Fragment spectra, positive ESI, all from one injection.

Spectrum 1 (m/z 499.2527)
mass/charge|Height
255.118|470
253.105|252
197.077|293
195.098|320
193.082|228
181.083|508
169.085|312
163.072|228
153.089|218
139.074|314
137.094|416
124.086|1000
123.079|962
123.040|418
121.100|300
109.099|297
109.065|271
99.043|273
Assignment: Best ion formula, uncertain: C23H40NaO10+. Confidence 0.56. RT 683 s.
Assigned peaks: 253.105 C13H17O5+ | 193.082 C9H14NaO3+ | 169.085 C9H13O3+ | 163.072 C8H12NaO2+ | 153.089 C9H13O2+ | 139.074 C8H11O2+ | 137.094 C7H14NaO+ | 121.100 C9H13+ | 109.099 C8H13+ | 109.065 C7H9O+ | 99.043 C5H7O2+

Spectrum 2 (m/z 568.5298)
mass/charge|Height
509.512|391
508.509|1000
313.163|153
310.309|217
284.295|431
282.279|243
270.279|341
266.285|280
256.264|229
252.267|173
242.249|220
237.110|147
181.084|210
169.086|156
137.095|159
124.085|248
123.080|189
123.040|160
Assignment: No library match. Formula: undetermined. RT 684 s.

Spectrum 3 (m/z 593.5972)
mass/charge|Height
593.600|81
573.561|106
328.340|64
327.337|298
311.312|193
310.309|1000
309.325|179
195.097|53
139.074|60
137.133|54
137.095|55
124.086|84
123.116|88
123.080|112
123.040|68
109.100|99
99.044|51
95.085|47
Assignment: C38H77N2O2+; most likely C38H76N2O2 as [M+H]+. No structure assigned. Likely class: Fatty Acyls. Confidence 0.80. RT 689 s.
Chance of each structure for C38H76N2O2 [M+H]+: 45% CCCCCCCCCCCCCCCCCC(=O)NCCNC(=O)CCCCCCCCCCCCCCCCC | 8% CC(C)CCCCCCCCCCCCCCC(=O)NCCNC(=O)CCCCCCCCCCCCCCC(C)C | 47% something else
Assigned peaks: 593.600 C38H77N2O2+ precursor | 310.309 C20H40NO+ | 309.325 C20H41N2+ | 139.074 C8H11O2+ | 137.095 C9H13O+ | 123.116 C9H15+ | 109.100 C8H13+ | 99.044 C5H7O2+ | 95.085 C7H11+

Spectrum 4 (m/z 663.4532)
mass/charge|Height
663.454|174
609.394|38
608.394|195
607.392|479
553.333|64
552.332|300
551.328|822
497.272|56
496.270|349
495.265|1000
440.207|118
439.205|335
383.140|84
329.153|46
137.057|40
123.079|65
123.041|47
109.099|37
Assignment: The ion is C42H64O4P+. RT 690 s.

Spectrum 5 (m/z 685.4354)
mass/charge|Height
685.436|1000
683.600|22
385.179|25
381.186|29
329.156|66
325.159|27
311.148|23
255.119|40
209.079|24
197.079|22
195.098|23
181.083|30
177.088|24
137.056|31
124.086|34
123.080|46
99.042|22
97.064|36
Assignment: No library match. Formula: undetermined. RT 692 s.

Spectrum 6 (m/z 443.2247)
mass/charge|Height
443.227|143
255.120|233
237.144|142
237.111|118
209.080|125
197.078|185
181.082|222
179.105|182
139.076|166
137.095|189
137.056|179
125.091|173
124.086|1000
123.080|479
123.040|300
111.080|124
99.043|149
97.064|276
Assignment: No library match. Formula: undetermined. Low-mass fragments fit 111.080 C7H11O+. RT 696 s.

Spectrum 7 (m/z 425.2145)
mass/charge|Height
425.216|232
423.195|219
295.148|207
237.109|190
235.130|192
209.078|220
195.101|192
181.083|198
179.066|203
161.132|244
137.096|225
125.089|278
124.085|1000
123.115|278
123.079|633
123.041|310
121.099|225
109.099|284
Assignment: C20H34NaO8+; most likely C20H34O8 as [M+Na]+. No structure assigned. A better scan would help confirm this. Confidence 0.82. RT 699 s.
Assigned peaks: 425.216 C20H34NaO8+ precursor | 295.148 C14H24NaO5+ (loss of C6H10O3) | 179.066 C8H12NaO3+ | 161.132 C12H17+ | 123.115 C9H15+ | 109.099 C8H13+

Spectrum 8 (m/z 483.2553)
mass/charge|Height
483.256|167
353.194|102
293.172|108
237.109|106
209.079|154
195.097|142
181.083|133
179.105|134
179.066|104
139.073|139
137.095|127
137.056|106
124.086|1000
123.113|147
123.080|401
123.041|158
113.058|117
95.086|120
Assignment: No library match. Formula: undetermined. RT 710 s.

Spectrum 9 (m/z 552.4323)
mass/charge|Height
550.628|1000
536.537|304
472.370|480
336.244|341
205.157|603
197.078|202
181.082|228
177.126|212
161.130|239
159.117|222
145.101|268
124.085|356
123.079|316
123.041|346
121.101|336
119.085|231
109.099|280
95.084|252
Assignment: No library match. Formula: undetermined. Low-mass fragments fit 145.101 C11H13+, 124.085 C6H10N3+, 121.101 C9H13+, 119.085 C9H11+, 95.084 C7H11+. RT 710 s.

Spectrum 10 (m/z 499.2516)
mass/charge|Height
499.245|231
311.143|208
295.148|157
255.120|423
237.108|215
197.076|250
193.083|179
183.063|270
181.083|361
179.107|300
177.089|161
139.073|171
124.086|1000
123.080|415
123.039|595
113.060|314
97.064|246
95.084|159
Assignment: Best ion formula, uncertain: C23H40NaO10+. Confidence 0.56. RT 714 s.
Assigned peaks: 311.143 C14H24NaO6+ (loss of C9H16O4) | 295.148 C14H24NaO5+ | 193.083 C11H13O3+ | 183.063 C9H11O4+ | 177.089 C11H13O2+ | 139.073 C8H11O2+ | 113.060 C6H9O2+ | 97.064 C6H9O+ | 95.084 C7H11+

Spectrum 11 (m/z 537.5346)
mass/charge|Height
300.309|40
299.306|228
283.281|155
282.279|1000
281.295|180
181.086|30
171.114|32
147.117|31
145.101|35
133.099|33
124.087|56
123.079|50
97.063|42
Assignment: [M+H]+ of C34H68N2O2; a weak lead is N-[2-(hexadecanoylamino)ethyl]hexadecanamide, CCCCCCCCCCCCCCCC(=O)NCCNC(=O)CCCCCCCCCCCCCCC or something close to it. Likely class: Fatty Acyls. Confidence 0.64. RT 720 s.
Chance of each structure for C34H68N2O2 [M+H]+: 64% N-[2-(hexadecanoylamino)ethyl]hexadecanamide, CCCCCCCCCCCCCCCC(=O)NCCNC(=O)CCCCCCCCCCCCCCC | 36% something else
Assigned peaks: 282.279 C18H36NO+ | 97.063 C6H9O+

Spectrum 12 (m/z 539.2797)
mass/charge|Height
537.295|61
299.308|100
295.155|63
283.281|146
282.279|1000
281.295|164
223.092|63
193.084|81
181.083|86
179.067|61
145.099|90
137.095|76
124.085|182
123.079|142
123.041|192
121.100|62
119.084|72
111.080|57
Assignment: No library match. Formula: undetermined. Low-mass fragments fit 145.099 C11H13+, 124.085 C6H10N3+, 121.100 C9H13+, 119.084 C9H11+, 111.080 C7H11O+. RT 724 s.

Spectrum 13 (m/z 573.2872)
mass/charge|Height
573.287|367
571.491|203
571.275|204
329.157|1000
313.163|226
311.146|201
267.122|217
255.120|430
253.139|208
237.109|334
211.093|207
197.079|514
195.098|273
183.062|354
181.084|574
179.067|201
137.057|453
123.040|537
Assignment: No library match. Candidate ion formulas, none certain: C26H46NaO12+ (score 0.09, explains 92%). RT 735 s.

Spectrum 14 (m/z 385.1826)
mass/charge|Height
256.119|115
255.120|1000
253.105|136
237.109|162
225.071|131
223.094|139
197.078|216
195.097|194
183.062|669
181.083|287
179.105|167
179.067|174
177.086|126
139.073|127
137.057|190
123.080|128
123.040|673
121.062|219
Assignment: Best ion formula, uncertain: C17H30NaO8+. Confidence 0.60. RT 741 s.
Assigned peaks: 225.071 C9H14NaO5+ (loss of C8H16O3) | 183.062 C7H12NaO4+ | 179.105 C11H15O2+ | 179.067 C8H12NaO3+ | 177.086 C9H14NaO2+ | 139.073 C8H11O2+ | 121.062 C6H10NaO+

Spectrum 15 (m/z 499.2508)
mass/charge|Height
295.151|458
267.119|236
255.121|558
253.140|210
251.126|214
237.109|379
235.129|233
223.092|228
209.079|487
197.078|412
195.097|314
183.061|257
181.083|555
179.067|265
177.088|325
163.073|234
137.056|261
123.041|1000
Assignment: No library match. Candidate ion formulas, none certain: C23H40NaO10+ (score 0.16, explains 100%). RT 742 s.

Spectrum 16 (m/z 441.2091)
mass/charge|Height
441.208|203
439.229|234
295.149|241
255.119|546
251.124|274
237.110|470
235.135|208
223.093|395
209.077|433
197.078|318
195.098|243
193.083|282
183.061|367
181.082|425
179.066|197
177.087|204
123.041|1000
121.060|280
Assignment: Best ion formula, uncertain: C20H34NaO9+. A better scan would help confirm this. Confidence 0.74. RT 744 s.
Assigned peaks: 441.208 C20H34NaO9+ precursor | 295.149 C14H24NaO5+ (loss of C6H10O4) | 193.083 C9H14NaO3+ | 183.061 C7H12NaO4+ | 179.066 C8H12NaO3+ | 177.087 C9H14NaO2+ | 121.060 C6H10NaO+

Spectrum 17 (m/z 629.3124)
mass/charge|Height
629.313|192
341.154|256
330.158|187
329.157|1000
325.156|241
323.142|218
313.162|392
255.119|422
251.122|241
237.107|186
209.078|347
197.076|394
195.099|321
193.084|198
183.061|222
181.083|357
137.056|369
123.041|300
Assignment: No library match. Candidate ion formulas, none certain: C29H50NaO13+ (score 0.13, explains 100%). RT 747 s.

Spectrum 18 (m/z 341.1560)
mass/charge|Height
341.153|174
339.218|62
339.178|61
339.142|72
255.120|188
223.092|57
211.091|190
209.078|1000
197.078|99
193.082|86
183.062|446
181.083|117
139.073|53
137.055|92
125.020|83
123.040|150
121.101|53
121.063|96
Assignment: Best ion formula, uncertain: C15H26NaO7+. This ion alone may not settle the call. Confidence 0.64. RT 752 s.
Assigned peaks: 341.153 C15H26NaO7+ precursor | 223.092 C10H16NaO4+ (loss of C5H10O3) | 211.091 C9H16NaO4+ (loss of C6H10O3) | 193.082 C9H14NaO3+ (loss of C6H12O4) | 183.062 C7H12NaO4+ (loss of C8H14O3) | 139.073 C8H11O2+ | 125.020 C4H6NaO3+ | 121.101 C9H13+ | 121.063 C8H9O+

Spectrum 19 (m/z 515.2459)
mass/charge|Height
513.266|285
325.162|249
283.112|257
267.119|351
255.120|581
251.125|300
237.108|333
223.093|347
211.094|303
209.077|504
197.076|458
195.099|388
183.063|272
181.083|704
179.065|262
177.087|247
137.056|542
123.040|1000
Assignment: Best ion formula, uncertain: C21H35N6O9+. This spectrum alone may not be enough to confirm it. Confidence 0.67. RT 754 s.
Assigned peaks: 251.125 C14H19O4+ | 223.093 C8H11N6O2+ | 183.063 C9H11O4+ | 177.087 C7H9N6+

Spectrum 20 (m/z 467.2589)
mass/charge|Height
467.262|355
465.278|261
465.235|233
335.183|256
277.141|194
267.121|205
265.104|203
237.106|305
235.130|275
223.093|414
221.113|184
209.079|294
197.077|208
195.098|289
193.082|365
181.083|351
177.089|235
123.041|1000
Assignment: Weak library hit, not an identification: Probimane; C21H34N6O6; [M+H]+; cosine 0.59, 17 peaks. Formula: undetermined. RT 758 s.

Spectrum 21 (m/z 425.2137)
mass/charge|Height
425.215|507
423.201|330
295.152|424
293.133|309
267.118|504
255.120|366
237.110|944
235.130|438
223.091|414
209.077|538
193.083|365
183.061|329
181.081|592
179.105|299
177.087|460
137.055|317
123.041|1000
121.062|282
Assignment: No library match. Candidate ion formulas, none certain: C20H34NaO8+ (score 0.13, explains 87%). RT 763 s.

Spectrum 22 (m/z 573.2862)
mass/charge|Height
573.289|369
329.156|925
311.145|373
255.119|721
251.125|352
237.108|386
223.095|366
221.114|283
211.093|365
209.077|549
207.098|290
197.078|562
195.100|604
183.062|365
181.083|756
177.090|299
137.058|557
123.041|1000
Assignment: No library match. Candidate ion formulas, none certain: C26H46NaO12+ (score 0.08, explains 92%). RT 766 s.

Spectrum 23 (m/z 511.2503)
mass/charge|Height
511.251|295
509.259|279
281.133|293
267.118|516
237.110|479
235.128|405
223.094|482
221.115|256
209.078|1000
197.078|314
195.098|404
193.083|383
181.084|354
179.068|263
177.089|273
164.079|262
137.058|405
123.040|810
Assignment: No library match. Candidate ion formulas, none certain: C24H40NaO10+ (score 0.14, explains 96%). RT 766 s.

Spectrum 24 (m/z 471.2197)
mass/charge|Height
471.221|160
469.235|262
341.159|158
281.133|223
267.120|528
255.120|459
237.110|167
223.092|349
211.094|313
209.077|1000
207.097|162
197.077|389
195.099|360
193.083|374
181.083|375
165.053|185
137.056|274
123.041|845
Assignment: Best ion formula, uncertain: C21H36NaO10+. This ion alone may not settle the call. Confidence 0.74. RT 769 s.
Assigned peaks: 471.221 C21H36NaO10+ precursor | 281.133 C13H22NaO5+ (loss of C8H14O5) | 223.092 C10H16NaO4+ | 211.094 C11H15O4+ | 207.097 C10H16NaO3+ | 193.083 C9H14NaO3+ | 165.053 C9H9O3+

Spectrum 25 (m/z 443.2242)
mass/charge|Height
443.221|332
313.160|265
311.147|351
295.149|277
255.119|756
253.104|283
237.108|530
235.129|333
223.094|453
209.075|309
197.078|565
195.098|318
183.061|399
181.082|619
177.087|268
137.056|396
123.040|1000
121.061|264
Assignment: Best ion formula, uncertain: C20H36NaO9+. This ion alone may not settle the call. Confidence 0.77. RT 770 s.
Assigned peaks: 443.221 C20H36NaO9+ precursor | 295.149 C14H24NaO5+ (loss of C6H12O4) | 253.104 C11H18NaO5+ (loss of C9H18O4) | 235.129 C12H20NaO3+ | 183.061 C7H12NaO4+ | 177.087 C9H14NaO2+ | 121.061 C6H10NaO+

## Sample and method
Source given for the study: Homo sapiens
MS platform: maXis
Study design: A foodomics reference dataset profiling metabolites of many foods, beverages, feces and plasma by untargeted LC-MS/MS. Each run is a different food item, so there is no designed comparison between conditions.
Preparation in this study: Ethanol extraction of food, fecal and plasma samples; C18 reversed-phase UHPLC, positive polarity, Bruker maXis Impact qTOF LC-MS/MS.
Method: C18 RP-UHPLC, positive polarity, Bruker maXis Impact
Extract: ethanol
Study: CIAO C18-LC-MS/MS Positive Polarity
Keywords: fecal, plasma, food
